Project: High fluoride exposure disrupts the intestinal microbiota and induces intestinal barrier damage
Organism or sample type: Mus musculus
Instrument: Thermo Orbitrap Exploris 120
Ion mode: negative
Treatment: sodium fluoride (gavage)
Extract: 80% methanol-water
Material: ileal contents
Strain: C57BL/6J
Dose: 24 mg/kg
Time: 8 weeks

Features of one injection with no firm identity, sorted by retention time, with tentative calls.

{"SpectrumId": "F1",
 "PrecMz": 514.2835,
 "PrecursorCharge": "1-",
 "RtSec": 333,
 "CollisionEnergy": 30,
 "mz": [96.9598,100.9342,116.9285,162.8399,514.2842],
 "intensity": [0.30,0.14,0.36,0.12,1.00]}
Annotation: Ion formula probably C26H44NO7S-. Possibly formed in the source.

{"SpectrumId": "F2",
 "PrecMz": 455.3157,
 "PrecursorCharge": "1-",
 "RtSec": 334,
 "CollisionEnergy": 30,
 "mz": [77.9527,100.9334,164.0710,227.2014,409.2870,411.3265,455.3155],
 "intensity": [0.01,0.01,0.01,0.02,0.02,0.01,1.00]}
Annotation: Ion formula probably C29H43O4-. This scan alone may not settle the call.

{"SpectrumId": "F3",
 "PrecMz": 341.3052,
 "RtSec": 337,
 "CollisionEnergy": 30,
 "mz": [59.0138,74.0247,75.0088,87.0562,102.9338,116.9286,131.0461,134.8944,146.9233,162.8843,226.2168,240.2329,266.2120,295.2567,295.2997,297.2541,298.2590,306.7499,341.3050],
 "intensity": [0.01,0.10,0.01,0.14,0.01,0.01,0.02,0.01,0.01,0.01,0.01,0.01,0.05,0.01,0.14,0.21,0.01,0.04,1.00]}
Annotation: Composition C21H41O3-; not identified further.

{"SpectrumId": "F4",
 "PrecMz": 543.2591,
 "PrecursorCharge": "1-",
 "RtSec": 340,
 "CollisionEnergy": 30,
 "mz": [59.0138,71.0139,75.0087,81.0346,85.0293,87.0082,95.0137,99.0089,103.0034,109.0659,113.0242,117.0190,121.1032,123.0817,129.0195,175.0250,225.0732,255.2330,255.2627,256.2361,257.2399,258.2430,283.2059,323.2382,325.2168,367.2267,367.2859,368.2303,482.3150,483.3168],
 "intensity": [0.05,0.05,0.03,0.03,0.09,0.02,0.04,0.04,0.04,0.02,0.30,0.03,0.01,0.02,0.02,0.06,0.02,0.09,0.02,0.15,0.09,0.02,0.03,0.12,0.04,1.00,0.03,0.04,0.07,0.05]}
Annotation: C30H39O9-; most likely C30H40O9 as [M-H]-. No structure assigned. (p = 0.76).
Peaks:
  59.0138 C2H3O2-
  71.0139 C3H3O2-
  85.0293 C4H5O2-
  99.0089 C4H3O3-
  113.0242 C5H5O3-
  175.0250 C6H7O6-
  255.2330 C16H31O2-
  323.2382 C23H31O-
  325.2168 C22H29O2-
  367.2267 C24H31O3-

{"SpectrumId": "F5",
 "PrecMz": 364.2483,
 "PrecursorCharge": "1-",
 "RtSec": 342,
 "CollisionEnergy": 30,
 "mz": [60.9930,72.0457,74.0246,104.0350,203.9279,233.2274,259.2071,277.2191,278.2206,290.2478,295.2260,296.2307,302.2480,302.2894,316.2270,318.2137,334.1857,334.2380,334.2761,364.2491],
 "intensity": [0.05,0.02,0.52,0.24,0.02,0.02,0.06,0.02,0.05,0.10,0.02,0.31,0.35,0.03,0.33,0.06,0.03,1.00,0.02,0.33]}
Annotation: Tentatively the lipid FA 18:3 amide of serine (C21H35NO4, [M-H]-). (p = 0.66).
Peaks:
  60.9930 CHO3-
  74.0246 C2H4NO2-
  104.0350 C3H6NO3-
  259.2071 C18H27O-
  290.2478 C19H32NO- loss of C2H2O3
  302.2480 C20H32NO- loss of CH2O3
  316.2270 C20H30NO2- loss of CH4O2
  334.2380 C20H32NO3- loss of CH2O
  364.2491 C21H34NO4- precursor

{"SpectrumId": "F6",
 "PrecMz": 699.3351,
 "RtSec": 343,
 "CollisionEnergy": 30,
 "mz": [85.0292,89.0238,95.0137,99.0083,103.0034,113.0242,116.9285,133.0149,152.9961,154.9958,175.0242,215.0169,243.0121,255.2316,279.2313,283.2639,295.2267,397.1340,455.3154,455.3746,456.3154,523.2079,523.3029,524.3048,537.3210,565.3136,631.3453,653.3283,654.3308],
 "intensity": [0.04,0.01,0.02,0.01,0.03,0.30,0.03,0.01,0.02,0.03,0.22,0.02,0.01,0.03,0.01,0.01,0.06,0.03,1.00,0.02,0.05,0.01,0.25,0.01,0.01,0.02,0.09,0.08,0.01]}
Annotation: Ion formula probably C36H52NaO12-. Another ion of the same compound would help confirm this. (p = 0.73).
Peaks:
  85.0292 C4H5O2-
  113.0242 C5H5O3-
  175.0242 C6H7O6-
  295.2267 C18H31O3-
  455.3154 C29H43O4-
  523.3029 C30H44NaO6-
  653.3283 C35H50NaO10- loss of CH2O2

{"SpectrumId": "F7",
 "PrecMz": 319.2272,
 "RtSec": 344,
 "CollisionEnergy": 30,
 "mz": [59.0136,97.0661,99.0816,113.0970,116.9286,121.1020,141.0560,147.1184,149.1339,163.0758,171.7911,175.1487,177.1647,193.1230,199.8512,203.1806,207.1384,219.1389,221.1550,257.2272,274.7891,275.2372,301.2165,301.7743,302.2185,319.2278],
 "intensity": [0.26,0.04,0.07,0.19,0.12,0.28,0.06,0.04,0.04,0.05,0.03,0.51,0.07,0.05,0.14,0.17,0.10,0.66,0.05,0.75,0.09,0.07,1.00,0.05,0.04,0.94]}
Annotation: Tentatively the lipid FA 20:4;O (C20H32O3, [M-H]-). (p = 0.67).
Peaks:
  59.0136 C2H3O2-
  97.0661 C6H9O-
  99.0816 C6H11O-
  113.0970 C7H13O-
  121.1020 C9H13-
  141.0560 C7H9O3-
  163.0758 C10H11O2-
  175.1487 C13H19-
  177.1647 C13H21-
  193.1230 C12H17O2-
  203.1806 C15H23-
  207.1384 C13H19O2-
  219.1389 C14H19O2-
  221.1550 C14H21O2- loss of C6H10O
  257.2272 C19H29- loss of CH2O3
  275.2372 C19H31O- loss of CO2
  301.2165 C20H29O2- loss of H2O
  319.2278 C20H31O3- precursor

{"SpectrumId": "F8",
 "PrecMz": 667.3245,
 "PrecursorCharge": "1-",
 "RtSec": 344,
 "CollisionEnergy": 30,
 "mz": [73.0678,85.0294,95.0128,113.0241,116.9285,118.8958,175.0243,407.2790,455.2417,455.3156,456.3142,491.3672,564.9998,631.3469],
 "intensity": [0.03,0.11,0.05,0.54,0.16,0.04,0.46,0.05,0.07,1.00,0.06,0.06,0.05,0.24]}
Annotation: Ion formula probably C35H52ClO10-. (p = 0.79).
Peaks:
  85.0294 C4H5O2-
  95.0128 C5H3O2-
  113.0241 C5H5O3-
  175.0243 C6H7O6-
  407.2790 C24H39O5-
  455.3156 C29H43O4-
  631.3469 C35H51O10- loss of HCl
